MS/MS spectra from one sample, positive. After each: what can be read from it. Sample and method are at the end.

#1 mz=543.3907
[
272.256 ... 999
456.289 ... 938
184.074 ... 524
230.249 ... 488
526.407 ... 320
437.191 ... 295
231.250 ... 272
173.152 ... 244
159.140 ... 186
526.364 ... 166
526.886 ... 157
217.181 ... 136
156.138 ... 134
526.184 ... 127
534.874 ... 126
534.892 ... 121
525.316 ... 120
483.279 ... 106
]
Mass differences fit NH3 to 526.364. Eluted at 1.1 min.

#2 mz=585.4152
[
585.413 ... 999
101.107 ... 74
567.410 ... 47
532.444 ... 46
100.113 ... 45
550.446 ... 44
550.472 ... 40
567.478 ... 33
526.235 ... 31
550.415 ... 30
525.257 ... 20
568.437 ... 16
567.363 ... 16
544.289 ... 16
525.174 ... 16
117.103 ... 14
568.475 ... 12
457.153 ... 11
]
Low-mass fragments fit 101.107 C5H13N2+. Eluted at 1.4 min.

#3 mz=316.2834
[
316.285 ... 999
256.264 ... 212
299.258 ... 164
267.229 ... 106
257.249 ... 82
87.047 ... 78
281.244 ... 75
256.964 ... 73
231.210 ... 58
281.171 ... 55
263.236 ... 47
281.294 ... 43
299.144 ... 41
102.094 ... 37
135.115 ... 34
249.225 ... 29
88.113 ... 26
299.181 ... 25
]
Tentative composition C18H38NO3+. Eluted at 2.0 min.

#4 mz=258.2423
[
258.242 ... 999 <precursor>
230.247 ... 486 <C14H32NO+ (loss of CO)>
240.232 ... 205 <C15H30NO+ (loss of H2O)>
212.238 ... 46 <C14H30N+ (loss of CH2O2)>
241.212 ... 40
241.140 ... 23
57.073 ... 20
]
Tentative composition C15H32NO2+. Eluted at 1.3 min.

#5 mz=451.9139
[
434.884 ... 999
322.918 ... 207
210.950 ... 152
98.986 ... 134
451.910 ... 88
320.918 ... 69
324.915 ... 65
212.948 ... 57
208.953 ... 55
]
Reads as inorganic or metal-containing ion. Eluted at 0.8 min.

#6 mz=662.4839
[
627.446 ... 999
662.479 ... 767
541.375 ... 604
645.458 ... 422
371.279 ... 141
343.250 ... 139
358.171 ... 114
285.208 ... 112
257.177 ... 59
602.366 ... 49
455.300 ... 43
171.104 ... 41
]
Mass differences fit NH3 to 645.458, H2O + NH3 to 627.446. Eluted at 1.7 min.

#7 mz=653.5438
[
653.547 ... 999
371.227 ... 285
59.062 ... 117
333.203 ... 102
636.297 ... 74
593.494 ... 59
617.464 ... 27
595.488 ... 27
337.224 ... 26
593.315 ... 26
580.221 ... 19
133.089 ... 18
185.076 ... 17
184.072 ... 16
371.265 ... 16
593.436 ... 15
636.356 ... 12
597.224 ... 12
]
Tentative composition C38H73N2O6+. This ion alone may not settle the call. Eluted at 2.3 min.

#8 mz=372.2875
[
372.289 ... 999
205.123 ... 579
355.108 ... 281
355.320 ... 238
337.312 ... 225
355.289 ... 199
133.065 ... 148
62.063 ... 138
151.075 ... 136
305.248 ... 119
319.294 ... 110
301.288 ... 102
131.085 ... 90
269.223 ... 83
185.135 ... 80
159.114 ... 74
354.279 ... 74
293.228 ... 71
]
Low-mass fragments fit 131.085 C10H11+. Eluted at 1.9 min.

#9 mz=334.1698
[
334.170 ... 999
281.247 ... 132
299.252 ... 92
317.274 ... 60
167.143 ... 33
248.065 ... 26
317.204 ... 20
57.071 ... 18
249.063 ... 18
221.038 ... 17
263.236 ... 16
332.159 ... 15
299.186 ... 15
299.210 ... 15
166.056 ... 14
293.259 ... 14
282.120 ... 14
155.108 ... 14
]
Low-mass fragments fit 167.143 C11H19O+, 155.108 C9H15O2+. Eluted at 1.8 min.

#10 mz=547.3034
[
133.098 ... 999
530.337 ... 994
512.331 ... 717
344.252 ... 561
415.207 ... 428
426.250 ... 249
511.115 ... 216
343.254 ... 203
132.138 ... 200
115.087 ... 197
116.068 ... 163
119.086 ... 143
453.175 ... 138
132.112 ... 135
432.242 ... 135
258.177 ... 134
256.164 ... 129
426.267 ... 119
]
Low-mass fragments fit 132.138 C7H18NO+, 119.086 C9H11+, 115.087 C5H11N2O+. Eluted at 0.7 min.

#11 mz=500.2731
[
500.274 ... 999 <precursor>
483.292 ... 548
457.234 ... 515 <C21H39NaO7P+ (loss of C2H5N)>
439.222 ... 180 <C21H37NaO6P+ (loss of C2H7NO)>
337.271 ... 84 <C19H38NaO3+ (loss of C4H6NO4P)>
119.086 ... 51 <C9H11+>
377.268 ... 50
459.273 ... 44
374.963 ... 43
171.098 ... 40 <C7H16NaO3+>
483.371 ... 40
419.382 ... 38
482.266 ... 30 <C23H42NNaO6P+ (loss of H2O)>
465.392 ... 29
441.235 ... 29 <C21H39NaO6P+ (loss of C2H5NO)>
383.326 ... 27
107.088 ... 27
465.344 ... 22
]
Tentative composition C23H44NNaO7P+. Likely class: Glycerophospholipids. Eluted at 1.4 min.

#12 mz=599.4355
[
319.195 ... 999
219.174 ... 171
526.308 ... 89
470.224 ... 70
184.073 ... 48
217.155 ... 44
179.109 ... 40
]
Tentative composition C30H63O11+. This spectrum alone may not be enough to confirm it. Eluted at 1.9 min.

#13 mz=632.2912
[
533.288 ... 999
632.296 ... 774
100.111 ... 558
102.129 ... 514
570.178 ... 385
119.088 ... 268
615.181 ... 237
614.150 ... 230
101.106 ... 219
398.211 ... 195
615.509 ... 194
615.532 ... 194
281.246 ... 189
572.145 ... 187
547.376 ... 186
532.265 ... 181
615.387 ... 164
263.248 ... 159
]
Low-mass fragments fit 101.106 C5H13N2+, 100.111 C6H14N+. Eluted at 2.3 min.

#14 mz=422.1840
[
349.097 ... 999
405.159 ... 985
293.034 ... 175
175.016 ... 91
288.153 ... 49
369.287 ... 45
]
Mass differences fit NH3 to 405.159. Eluted at 0.9 min.

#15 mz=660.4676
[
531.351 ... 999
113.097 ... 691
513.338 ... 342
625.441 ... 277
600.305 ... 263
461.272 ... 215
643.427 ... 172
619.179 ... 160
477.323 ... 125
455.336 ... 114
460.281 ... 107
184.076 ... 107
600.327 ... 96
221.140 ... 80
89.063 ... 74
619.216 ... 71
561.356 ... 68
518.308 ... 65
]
Tentative composition C35H66NO10+. Eluted at 1.7 min.

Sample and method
Sample origin: Homo sapiens
Study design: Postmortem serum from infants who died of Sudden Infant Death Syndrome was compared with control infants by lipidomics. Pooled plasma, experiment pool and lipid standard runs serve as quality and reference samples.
Material: postmortem serum
Clinical group: Sudden Infant Death Syndrome
Method: positive mode
Data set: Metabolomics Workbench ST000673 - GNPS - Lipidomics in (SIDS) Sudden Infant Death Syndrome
